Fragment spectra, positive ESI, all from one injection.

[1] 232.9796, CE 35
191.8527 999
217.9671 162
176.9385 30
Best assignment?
Reads as inorganic or metal-containing ion. A better scan would help confirm this. Elutes at 28.8 min.

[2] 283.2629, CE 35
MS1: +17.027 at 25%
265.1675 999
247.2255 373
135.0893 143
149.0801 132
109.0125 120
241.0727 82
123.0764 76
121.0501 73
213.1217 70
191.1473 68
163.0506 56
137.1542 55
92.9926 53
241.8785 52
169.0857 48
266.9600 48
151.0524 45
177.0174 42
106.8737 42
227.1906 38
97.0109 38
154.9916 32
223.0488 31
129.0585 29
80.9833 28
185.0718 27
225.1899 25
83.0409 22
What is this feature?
Tentative composition C18H35O2+. Much of the strong signal is not assigned to this ion. Elutes at 27.3 min.

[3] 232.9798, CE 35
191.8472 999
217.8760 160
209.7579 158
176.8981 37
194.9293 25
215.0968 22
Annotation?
Reads as inorganic or metal-containing ion. Elutes at 27.4 min.

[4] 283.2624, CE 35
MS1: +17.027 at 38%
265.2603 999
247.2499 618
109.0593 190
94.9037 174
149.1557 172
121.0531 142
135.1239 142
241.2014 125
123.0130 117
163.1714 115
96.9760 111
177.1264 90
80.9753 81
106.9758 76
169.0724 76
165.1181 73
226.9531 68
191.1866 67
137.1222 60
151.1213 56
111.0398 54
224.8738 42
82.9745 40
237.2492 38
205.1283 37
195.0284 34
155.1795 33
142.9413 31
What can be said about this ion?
Tentative composition C18H35O2+. The call may need more than this one scan. Much of the strong signal is not assigned to this ion. Elutes at 33.3 min.

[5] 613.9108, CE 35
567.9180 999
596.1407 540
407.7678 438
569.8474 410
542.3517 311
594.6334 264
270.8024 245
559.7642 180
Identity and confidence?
Reads as inorganic or metal-containing ion. The spectrum may be mixed. Elutes at 29.0 min.

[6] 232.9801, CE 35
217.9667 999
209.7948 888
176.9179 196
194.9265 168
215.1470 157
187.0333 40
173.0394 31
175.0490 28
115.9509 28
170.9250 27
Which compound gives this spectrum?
Reads as inorganic or metal-containing ion. Elutes at 27.8 min.

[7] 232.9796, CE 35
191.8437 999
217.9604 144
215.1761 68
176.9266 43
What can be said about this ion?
Reads as inorganic or metal-containing ion. A better scan would help confirm this. Elutes at 31.5 min.

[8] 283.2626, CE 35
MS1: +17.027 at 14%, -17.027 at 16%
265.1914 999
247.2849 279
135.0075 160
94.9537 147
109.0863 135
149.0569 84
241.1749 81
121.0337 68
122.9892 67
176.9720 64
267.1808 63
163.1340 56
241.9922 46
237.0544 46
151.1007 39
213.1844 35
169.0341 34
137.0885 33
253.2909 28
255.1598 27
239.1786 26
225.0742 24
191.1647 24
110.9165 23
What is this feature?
Tentative composition C18H35O2+. Much of the strong signal is not assigned to this ion. Elutes at 29.8 min.

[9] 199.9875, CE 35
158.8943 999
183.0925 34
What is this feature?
Reads as inorganic or metal-containing ion. Elutes at 31.8 min.

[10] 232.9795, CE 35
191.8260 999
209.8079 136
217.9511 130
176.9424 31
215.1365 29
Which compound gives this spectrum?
Reads as inorganic or metal-containing ion. A better scan would help confirm this. Elutes at 28.2 min.

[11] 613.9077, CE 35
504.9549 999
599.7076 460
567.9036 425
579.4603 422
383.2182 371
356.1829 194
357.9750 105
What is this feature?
Reads as inorganic or metal-containing ion. The spectrum may be mixed. Elutes at 33.1 min.

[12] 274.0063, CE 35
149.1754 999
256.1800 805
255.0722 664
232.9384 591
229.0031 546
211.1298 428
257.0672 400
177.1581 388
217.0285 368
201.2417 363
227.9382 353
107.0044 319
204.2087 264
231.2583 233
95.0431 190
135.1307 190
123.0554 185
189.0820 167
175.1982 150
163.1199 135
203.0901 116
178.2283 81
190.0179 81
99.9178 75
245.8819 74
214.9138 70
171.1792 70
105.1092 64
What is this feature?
Formula: undetermined. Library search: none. Elutes at 29.6 min.

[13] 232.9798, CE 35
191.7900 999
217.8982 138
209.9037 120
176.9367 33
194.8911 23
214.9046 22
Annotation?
Reads as inorganic or metal-containing ion. A better scan would help confirm this. Elutes at 26.5 min.

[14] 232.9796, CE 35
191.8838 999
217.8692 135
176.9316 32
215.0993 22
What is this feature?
Reads as inorganic or metal-containing ion. A better scan would help confirm this. Elutes at 30.7 min.

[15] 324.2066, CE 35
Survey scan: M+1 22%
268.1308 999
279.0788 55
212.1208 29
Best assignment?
Tentative composition C20H26N3O+. A better scan would help confirm this. Much of the strong signal is not assigned to this ion. Elutes at 33.4 min.

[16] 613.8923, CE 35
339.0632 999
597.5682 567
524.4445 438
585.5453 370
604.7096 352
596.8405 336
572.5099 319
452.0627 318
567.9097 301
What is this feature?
Reads as inorganic or metal-containing ion. The spectrum may be mixed. Elutes at 33.6 min.

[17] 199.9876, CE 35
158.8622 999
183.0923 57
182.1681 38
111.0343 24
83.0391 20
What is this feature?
Reads as inorganic or metal-containing ion. A better scan would help confirm this. Elutes at 32.1 min.

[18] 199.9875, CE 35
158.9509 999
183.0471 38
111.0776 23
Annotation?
Reads as inorganic or metal-containing ion. A better scan would help confirm this. Elutes at 30.7 min.

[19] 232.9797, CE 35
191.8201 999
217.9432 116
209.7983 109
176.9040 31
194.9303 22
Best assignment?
Reads as inorganic or metal-containing ion. A better scan would help confirm this. Elutes at 29.3 min.

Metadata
Instrument: LTQ-FT (Thermo Fisher Scientific)
This injection: blank injection
Project: LC-MS analysis of parsley
